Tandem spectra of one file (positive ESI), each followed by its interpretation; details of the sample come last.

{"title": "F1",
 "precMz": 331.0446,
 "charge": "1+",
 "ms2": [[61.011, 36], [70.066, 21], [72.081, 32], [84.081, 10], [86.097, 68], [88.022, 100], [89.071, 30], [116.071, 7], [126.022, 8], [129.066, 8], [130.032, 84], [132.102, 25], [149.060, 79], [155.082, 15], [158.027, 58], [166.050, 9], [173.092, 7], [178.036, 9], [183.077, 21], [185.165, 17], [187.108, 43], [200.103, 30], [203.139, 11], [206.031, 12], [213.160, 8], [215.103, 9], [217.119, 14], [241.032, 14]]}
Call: C9H19N2O5S3+; most likely C9H18N2O5S3 as [M+H]+. No structure assigned. Likely class: Carboxylic acids and derivatives. Eluted at 1.1 min.
Possible structures for C9H18N2O5S3 [M+H]+ (probability): CSCSCC(NC(C)=O)C(=O)NCCS(=O)(=O)O (50%); other (50%)
Peaks: m/z 241.032 C6H13N2O4S2+ (loss of C3H6OS); m/z 206.031 C7H12NO2S2+; m/z 178.036 C6H12NOS2+; m/z 173.092 C7H13N2O3+; m/z 166.050 C8H8NO3+; m/z 158.027 C6H8NO2S+; m/z 155.082 C7H11N2O2+; m/z 149.060 C9H9O2+; m/z 132.102 C6H14NO2+; m/z 130.032 C5H8NOS+; m/z 129.066 C5H9N2O2+; m/z 126.022 C2H8NO3S+; m/z 116.071 C5H10NO2+; m/z 89.071 C3H9N2O+; m/z 88.022 C3H6NS+; m/z 86.097 C5H12N+; m/z 84.081 C5H10N+; m/z 72.081 C4H10N+; m/z 70.066 C4H8N+; m/z 61.011 C2H5S+

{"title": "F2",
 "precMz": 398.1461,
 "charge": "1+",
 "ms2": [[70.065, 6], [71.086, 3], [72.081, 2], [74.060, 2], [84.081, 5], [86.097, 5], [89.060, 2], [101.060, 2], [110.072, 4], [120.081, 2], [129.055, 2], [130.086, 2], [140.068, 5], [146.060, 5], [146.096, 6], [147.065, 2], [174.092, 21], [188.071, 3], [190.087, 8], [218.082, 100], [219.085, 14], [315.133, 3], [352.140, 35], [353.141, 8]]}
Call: Tentative composition C18H24NO9+. Eluted at 1.1 min.
Peaks: m/z 352.140 C17H22NO7+ (loss of CH2O2); m/z 218.082 C12H12NO3+; m/z 190.087 C11H12NO2+; m/z 174.092 C11H12NO+; m/z 146.096 C10H12N+; m/z 146.060 C9H8NO+; m/z 86.097 C5H12N+; m/z 84.081 C5H10N+; m/z 70.065 C4H8N+

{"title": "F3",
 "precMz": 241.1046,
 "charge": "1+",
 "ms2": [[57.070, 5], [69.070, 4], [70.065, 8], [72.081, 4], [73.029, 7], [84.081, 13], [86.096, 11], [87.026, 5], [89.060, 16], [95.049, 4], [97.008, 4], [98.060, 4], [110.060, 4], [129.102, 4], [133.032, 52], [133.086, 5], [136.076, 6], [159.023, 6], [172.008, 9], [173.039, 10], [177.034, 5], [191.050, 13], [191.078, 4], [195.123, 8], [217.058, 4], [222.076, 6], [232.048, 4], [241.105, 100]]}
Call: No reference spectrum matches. No formula scored well. Low-mass fragments fit 89.060 C4H9O2+, 86.096 C5H12N+, 84.081 C5H10N+, 73.029 C3H5O2+, 72.081 C4H10N+, 70.065 C4H8N+, 69.070 C5H9+, 57.070 C4H9+. Eluted at 1.1 min.

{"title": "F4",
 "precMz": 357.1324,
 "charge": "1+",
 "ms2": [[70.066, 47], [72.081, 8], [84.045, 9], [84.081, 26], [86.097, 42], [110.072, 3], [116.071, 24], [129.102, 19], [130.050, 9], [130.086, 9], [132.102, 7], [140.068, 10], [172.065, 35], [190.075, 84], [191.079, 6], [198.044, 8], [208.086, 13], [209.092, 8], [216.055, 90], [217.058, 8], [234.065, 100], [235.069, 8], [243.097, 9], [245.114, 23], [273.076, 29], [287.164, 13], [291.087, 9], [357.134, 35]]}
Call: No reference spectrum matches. No formula scored well. Low-mass fragments fit 132.102 C6H14NO2+, 130.050 C5H8NO3+, 116.071 C5H10NO2+, 86.097 C5H12N+, 84.081 C5H10N+, 84.045 C4H6NO+, 72.081 C4H10N+, 70.066 C4H8N+. Eluted at 1.2 min.

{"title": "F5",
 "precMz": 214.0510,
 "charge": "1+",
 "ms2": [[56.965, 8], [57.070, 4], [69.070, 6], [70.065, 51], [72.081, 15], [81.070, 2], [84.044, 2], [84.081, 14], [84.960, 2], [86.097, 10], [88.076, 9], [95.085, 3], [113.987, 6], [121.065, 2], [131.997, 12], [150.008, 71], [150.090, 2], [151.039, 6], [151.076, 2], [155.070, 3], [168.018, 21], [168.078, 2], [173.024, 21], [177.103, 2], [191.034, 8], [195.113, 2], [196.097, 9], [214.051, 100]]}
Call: Tentative composition C7H13NNaO3S+. Eluted at 1.2 min.

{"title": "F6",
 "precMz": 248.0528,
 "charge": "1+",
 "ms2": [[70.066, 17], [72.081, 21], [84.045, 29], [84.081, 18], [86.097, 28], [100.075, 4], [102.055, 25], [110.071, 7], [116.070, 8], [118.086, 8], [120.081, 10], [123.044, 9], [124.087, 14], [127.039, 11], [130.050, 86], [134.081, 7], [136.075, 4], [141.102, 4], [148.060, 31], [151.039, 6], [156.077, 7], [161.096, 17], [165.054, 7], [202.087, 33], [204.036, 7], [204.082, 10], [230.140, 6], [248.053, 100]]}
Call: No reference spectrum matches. No formula scored well. Low-mass fragments fit 134.081 C5H12NO3+, 130.050 C5H8NO3+, 120.081 C8H10N+, 110.071 C5H8N3+, 102.055 C4H8NO2+, 84.045 C4H6NO+, 70.066 C4H8N+. Eluted at 1.2 min.

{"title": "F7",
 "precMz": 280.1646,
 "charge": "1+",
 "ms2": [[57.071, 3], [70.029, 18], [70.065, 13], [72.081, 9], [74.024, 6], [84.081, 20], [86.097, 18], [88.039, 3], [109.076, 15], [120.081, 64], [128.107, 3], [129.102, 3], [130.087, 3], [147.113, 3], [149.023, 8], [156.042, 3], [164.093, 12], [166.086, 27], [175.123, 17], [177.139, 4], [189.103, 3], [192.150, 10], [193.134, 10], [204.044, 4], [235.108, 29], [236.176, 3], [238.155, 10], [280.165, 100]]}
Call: Tentative composition C14H22N3O3+. This scan alone may not settle the call. Eluted at 1.3 min.
Peaks: m/z 280.165 precursor; m/z 238.155 C12H20N3O2+ (loss of C2H2O); m/z 236.176 C13H22N3O+ (loss of CO2); m/z 235.108 C12H15N2O3+ (loss of C2H7N); m/z 193.134 C11H17N2O+ (loss of C3H5NO2); m/z 192.150 C11H18N3+ (loss of C3H4O3); m/z 189.103 C11H13N2O+ (loss of C3H9NO2); m/z 177.139 C11H17N2+; m/z 175.123 C11H15N2+; m/z 166.086 C9H12NO2+; m/z 149.023 C8H5O3+; m/z 147.113 C6H15N2O2+; m/z 130.087 C6H12NO2+; m/z 129.102 C6H13N2O+; m/z 128.107 C7H14NO+; m/z 120.081 C8H10N+; m/z 109.076 C6H9N2+; m/z 88.039 C3H6NO2+; m/z 86.097 C5H12N+; m/z 84.081 C5H10N+; m/z 74.024 C2H4NO2+; m/z 72.081 C4H10N+; m/z 70.065 C4H8N+; m/z 70.029 C3H4NO+; m/z 57.071 C4H9+

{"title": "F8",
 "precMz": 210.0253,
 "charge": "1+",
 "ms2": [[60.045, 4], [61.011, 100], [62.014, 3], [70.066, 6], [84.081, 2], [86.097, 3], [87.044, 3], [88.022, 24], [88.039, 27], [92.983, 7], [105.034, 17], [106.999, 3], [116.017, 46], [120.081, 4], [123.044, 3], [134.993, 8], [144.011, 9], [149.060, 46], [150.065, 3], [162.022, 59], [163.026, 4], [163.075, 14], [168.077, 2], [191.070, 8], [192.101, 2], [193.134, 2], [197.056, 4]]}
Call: Tentative composition C6H12NO3S2+. Eluted at 1.3 min.
Peaks: m/z 162.022 C5H8NO3S+ (loss of CH4S); m/z 144.011 C5H6NO2S+ (loss of CH6OS); m/z 134.993 C4H7OS2+ (loss of C2H5NO2); m/z 116.017 C4H6NOS+ (loss of C2H6O2S); m/z 92.983 C2H5S2+; m/z 88.039 C3H6NO2+; m/z 88.022 C3H6NS+; m/z 70.066 C4H8N+; m/z 61.011 C2H5S+; m/z 60.045 C2H6NO+

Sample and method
Organism: Mus musculus
Acquired on: QExactive
Preparation in this study: Fecal pellets dried, homogenized, extracted with 50% methanol, resuspended in 50:50 methanol/water. UHPLC Kinetex C18 with water/acetonitrile 0.1% formic acid gradient, Q Exactive, positive mode, data-dependent MS2.
This injection: material: feces; strain: DBA/2J; time: 1 week
Title: Mouse Paroxetine administration
Repository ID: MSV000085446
